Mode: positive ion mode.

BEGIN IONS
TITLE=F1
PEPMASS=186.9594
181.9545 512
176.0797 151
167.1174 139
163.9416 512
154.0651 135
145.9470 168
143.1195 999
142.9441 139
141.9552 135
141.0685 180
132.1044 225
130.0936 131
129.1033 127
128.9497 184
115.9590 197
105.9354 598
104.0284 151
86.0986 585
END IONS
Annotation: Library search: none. No confident formula. Retention time: 0.5 min.

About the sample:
Organism listed for the study: Homo sapiens
Instrument: maXis
Extract: SPE, 100% methanol elution
Setting: anaerobic
Medium: brain heart infusion broth
Strain: Bifidobacterium sp. MSTE12
Method: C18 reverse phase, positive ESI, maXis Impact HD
Material: culture supernatant
Project: HMP cultures full set
Keywords: bacteria, cultures, gut
